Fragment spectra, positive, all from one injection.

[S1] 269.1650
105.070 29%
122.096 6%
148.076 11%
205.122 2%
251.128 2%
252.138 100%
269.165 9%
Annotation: [M+H]+ of C17H20N2O; a weak lead is 2-(2-aminoethyl)-N-(2-phenylethyl)benzamide, NCCc1ccccc1C(=O)NCCc1ccccc1 or something close to it. (p = 0.50). Eluted at 317 s.
Chance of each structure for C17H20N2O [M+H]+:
- 2-(2-aminoethyl)-N-(2-phenylethyl)benzamide, NCCc1ccccc1C(=O)NCCc1ccccc1: 32%
- 2-[2-(aminomethyl)phenyl]-N-(2-phenylethyl)acetamide, NCc1ccccc1CC(=O)NCCc1ccccc1: 4%
- something else: 64%

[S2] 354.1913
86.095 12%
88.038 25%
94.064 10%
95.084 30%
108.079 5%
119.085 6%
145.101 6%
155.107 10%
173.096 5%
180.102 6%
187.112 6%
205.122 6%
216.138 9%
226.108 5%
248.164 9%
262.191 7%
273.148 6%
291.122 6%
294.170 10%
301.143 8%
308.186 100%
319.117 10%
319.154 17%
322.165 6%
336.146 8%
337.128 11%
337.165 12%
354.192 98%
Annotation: Fragment formulas: 319.154 C18H23O5+, 308.186 C17H26NO4+. C18H28NO6+; most likely C18H27NO6 as [M+H]+. No structure assigned. Likely class: Carboxylic acids and derivatives. (p = 0.89). Eluted at 317 s.

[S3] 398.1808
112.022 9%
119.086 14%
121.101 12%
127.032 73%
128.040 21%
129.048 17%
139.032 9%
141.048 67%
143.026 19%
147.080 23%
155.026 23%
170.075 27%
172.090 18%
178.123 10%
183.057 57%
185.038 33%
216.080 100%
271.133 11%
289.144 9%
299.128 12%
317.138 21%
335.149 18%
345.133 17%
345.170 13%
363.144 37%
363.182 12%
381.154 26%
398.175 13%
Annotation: Fragment formulas: 363.144 C19H23O7+, 216.080 C16H10N+. The ion is C19H28NO8+. Eluted at 319 s.

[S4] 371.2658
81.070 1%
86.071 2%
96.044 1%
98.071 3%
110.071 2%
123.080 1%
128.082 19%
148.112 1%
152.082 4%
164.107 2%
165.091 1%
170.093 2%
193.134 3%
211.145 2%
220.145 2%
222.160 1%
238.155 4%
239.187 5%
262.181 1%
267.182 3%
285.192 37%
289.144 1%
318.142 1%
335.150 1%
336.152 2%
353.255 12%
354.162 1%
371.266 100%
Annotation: Fragments: 353.255 C18H33N4O3+, 285.192 C13H25N4O3+, 239.187 C12H23N4O+, 238.155 C12H20N3O2+, 152.082 C7H10N3O+, 128.082 C5H10N3O+. Ion formula probably C18H35N4O4+. (p = 0.53). Eluted at 320 s.

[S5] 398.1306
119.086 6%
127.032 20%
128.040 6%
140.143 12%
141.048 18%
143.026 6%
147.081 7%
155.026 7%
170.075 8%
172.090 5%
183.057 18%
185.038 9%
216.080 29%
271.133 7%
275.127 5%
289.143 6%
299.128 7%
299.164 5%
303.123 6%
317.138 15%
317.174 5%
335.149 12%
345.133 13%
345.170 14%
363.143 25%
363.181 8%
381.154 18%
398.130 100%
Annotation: Reads as calcium adduct ion (CaC17H28NO5S+). (p = 0.60). Eluted at 321 s.

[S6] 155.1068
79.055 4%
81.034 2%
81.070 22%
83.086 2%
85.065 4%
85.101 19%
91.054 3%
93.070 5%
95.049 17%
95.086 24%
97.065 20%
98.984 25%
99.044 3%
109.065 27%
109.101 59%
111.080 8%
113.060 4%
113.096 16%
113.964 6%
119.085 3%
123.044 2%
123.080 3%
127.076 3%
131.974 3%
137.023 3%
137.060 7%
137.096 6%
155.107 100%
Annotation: Main product ions: 109.101 C8H13+, 109.065 C7H9O+, 95.086 C7H11+, 81.070 C6H9+. C9H15O2+; most likely C9H14O2 as [M+H]+. No structure assigned. (p = 0.81). Eluted at 322 s.

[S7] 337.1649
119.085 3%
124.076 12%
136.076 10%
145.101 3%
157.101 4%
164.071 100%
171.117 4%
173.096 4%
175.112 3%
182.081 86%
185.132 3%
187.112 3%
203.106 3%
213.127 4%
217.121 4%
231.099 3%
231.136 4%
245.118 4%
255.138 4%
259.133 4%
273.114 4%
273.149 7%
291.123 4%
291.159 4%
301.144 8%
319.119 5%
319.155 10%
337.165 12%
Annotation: Ion formula probably C18H25O6+. This spectrum alone may not be enough to confirm it. Some main peaks are unassigned, so the spectrum may be mixed. Eluted at 324 s.

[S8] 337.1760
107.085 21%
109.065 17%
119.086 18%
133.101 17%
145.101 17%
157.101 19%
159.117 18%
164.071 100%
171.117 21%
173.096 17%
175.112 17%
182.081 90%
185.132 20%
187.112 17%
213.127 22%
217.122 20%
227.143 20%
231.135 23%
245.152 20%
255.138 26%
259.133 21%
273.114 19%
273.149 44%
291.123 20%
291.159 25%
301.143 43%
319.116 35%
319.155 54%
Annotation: Reads as calcium adduct ion (CaC11H29N4O5+). (p = 0.54). Eluted at 325 s.

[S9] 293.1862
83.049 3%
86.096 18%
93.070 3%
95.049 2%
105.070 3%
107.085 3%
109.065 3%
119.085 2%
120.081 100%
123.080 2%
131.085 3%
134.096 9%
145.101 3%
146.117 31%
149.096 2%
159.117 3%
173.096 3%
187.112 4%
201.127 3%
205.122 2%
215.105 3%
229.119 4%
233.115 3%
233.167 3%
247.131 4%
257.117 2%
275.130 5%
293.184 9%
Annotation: [M+H]+ of C16H24N2O3; a weak lead is COC(=O)C(CC(C)C)NC(=O)C(N)Cc1ccccc1 or something close to it. Likely class: Carboxylic acids and derivatives. (p = 0.51). Eluted at 331 s.
Chance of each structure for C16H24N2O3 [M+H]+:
- COC(=O)C(CC(C)C)NC(=O)C(N)Cc1ccccc1: 36%
- something else: 64%

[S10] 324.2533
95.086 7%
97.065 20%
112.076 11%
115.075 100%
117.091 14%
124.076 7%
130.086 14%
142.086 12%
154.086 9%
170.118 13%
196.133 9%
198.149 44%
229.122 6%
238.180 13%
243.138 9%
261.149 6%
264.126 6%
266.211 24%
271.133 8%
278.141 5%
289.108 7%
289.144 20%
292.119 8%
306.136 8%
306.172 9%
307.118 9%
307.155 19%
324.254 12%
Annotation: Ion formula probably C19H34NO3+. This scan alone may not settle the call. (p = 0.83). Eluted at 333 s.

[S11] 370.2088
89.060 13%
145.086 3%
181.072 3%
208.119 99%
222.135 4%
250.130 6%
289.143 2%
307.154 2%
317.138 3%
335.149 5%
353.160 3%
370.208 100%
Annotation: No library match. No formula scored well. Fragments with one fitting formula: 89.060 C4H9O2+. Eluted at 333 s.

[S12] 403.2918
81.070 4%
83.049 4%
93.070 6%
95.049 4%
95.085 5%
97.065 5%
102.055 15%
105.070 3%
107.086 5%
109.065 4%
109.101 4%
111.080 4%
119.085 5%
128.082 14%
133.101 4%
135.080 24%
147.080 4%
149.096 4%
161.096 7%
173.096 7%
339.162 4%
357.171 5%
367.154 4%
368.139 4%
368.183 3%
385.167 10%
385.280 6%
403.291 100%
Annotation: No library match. Formula candidates: C19H39N4O5+ (score 0.86, explains 77%). Top candidate: [M+H]+ of C19H38N4O5. Fragments with one fitting formula: 135.080 C9H11O+, 128.082 C5H10N3O+, 119.085 C9H11+, 107.086 C8H11+, 102.055 C4H8NO2+, 97.065 C6H9O+, 95.085 C7H11+, 93.070 C7H9+. Eluted at 334 s.

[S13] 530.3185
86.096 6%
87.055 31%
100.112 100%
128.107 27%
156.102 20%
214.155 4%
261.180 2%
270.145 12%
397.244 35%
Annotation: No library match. Formula candidates: C24H44N5O8+ (score 0.31, explains 93%). Fragments with one fitting formula: 156.102 C8H14NO2+, 128.107 C7H14NO+, 100.112 C6H14N+, 87.055 C3H7N2O+, 86.096 C5H12N+. Eluted at 337 s.

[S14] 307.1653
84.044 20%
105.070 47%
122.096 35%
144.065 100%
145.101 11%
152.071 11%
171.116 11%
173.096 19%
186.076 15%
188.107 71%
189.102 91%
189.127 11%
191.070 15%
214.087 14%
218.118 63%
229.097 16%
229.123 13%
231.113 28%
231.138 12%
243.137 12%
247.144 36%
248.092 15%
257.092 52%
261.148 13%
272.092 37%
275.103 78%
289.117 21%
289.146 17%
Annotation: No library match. No formula scored well. Losses from the precursor: C3H9N to 248.092, C2H4O2 to 247.144. Fragments with one fitting formula: 152.071 C8H10NO2+, 145.101 C11H13+, 144.065 C6H10NO3+, 122.096 C8H12N+, 105.070 C8H9+, 84.044 C4H6NO+. Eluted at 337 s.

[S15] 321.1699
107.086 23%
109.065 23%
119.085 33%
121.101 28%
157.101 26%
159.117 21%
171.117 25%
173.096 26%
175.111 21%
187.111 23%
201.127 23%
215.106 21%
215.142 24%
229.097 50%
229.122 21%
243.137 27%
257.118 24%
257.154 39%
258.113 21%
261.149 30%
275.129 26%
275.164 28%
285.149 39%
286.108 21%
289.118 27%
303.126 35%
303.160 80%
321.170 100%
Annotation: Fragment formulas: 303.160 C18H23O4+, 285.149 C18H21O3+, 257.154 C17H21O2+. C18H25O5+; most likely C18H24O5 as [M+H]+. No structure assigned. (p = 0.87). Eluted at 339 s.

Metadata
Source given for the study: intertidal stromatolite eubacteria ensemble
Instrument: Q Exactive
Study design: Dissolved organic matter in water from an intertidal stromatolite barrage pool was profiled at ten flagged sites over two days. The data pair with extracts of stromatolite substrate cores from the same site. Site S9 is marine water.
Sample metadata: material: pool water (dissolved organic matter); extract: methanol (100%); setting: marine water; method: C18 reverse phase, positive ESI, Q Exactive; site: S9
Data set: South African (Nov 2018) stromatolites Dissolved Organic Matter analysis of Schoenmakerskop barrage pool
